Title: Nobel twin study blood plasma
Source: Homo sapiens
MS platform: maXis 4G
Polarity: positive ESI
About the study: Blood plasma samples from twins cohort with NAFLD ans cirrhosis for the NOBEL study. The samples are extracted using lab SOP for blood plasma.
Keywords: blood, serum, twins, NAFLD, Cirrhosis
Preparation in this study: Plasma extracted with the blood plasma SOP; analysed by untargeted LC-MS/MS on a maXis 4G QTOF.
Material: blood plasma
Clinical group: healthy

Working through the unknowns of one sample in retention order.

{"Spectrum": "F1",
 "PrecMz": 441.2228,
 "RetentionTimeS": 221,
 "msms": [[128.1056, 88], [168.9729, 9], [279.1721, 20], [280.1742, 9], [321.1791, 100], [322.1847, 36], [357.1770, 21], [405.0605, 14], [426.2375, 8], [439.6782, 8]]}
Ion formula probably C24H34NaO6+. This scan alone may not settle the call. Much of the strong signal is not assigned to this ion.

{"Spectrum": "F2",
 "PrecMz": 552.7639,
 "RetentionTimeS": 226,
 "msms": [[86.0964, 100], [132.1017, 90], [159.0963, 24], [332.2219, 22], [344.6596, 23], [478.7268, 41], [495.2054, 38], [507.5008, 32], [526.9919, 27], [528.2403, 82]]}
Low-mass fragments fit 132.1017 C6H14NO2+, 86.0964 C5H12N+. Often a marker: 86.0964 (leucine or isoleucine immonium); isomers are possible. No confident formula. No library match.

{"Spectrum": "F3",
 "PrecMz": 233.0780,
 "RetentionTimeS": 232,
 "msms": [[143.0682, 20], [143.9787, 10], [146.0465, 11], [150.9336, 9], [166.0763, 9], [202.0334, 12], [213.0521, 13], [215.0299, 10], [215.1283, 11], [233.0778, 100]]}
Ion formula probably C11H14NaO4+. This ion alone may not settle the call.

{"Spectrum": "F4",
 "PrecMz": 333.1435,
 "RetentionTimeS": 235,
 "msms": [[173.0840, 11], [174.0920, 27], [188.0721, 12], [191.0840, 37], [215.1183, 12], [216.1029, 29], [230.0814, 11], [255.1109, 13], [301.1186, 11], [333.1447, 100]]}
Ion formula probably C17H21N2O5+. This scan alone may not settle the call.

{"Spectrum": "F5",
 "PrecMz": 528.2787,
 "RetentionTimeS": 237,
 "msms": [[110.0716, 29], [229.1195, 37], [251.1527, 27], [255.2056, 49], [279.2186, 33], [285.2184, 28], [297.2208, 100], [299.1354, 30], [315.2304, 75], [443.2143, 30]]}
No confident formula. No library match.

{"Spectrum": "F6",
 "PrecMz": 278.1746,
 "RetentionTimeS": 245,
 "msms": [[118.0639, 4], [119.0715, 8], [120.0814, 17, "C8H10N+"], [130.0616, 6], [199.1357, 4], [213.1562, 6], [214.1570, 13], [232.1698, 100, "C15H22NO+"], [233.1713, 20], [254.1722, 5]]}
Ion formula C16H24NO3+; adduct and structure open. This scan alone may not settle the call.

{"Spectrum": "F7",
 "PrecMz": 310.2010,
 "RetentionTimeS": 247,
 "msms": [[81.0700, 7, "C6H9+"], [85.0282, 83, "C4H5O2+"], [105.0707, 9, "C8H9+"], [121.1032, 9], [123.1139, 5], [144.1042, 9], [149.0961, 5, "C10H13O+"], [251.1256, 9], [293.0602, 4], [310.2003, 100, "C17H28NO4+ (precursor)"]]}
Ion formula C17H28NO4+; adduct and structure open. This scan alone may not settle the call.

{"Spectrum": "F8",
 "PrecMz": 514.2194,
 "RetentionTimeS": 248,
 "msms": [[162.0911, 71, "C10H12NO+"], [163.0864, 14, "C9H11N2O+"], [188.0711, 22, "C11H10NO2+"], [205.0987, 36], [352.1617, 43, "C17H24N2O6+•"], [389.2681, 15], [394.1765, 100], [395.1828, 23], [420.6974, 18], [514.2193, 38, "C26H32N3O8+ (precursor)"]]}
Ion formula probably C26H32N3O8+. This scan alone may not settle the call.

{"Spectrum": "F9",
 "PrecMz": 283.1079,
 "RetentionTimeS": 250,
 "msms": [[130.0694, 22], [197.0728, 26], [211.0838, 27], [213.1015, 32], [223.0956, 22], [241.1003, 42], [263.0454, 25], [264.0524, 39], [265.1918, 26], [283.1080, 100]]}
Ion formula probably C16H15N2O3+. This scan alone may not settle the call. Much of the strong signal is not assigned to this ion.

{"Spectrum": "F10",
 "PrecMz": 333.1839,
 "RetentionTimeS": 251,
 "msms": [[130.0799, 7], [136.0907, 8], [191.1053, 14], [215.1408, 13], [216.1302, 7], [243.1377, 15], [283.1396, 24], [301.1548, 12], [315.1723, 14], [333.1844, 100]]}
Mass differences fit H2O to 315.1723. No confident formula. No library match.

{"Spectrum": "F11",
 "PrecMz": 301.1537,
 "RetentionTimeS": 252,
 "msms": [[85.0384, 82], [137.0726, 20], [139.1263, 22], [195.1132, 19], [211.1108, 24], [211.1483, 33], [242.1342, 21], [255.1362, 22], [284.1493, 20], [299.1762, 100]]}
No confident formula. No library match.

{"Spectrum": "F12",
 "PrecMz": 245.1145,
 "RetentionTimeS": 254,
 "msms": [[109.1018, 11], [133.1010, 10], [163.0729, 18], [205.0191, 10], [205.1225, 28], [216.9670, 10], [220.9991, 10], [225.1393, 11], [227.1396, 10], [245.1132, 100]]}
Ion formula probably C13H18NaO3+.

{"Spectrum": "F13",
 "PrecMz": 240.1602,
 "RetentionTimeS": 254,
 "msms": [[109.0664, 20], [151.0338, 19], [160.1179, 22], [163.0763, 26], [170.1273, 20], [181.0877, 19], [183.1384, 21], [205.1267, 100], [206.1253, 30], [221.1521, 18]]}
Ion formula probably C13H22NO3+. This scan alone may not settle the call. Much of the strong signal is not assigned to this ion.

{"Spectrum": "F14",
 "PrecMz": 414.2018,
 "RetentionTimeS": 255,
 "msms": [[122.0260, 5], [212.1010, 5], [225.1026, 9, "C14H13N2O+"], [240.0925, 5], [256.1253, 5], [271.1471, 11, "C21H19+"], [284.1059, 5, "C20H14NO+"], [299.0925, 7], [299.1389, 100, "C17H19N2O3+"], [300.1408, 16]]}
Ion formula probably C22H28N3O5+.
Structure candidates for C22H27N3O5 [M+H]+, most likely first: O=C(O)C1CCCN1C(=O)CCCCCN1C(=O)C2Cc3ccccc3CN2C1=O: 45% | none of these: 55%

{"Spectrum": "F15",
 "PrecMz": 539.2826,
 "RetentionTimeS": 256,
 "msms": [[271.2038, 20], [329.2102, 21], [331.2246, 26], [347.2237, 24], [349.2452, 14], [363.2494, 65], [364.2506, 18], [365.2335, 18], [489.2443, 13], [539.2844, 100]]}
Mass differences fit C6H8O6 to 363.2494. No confident formula. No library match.
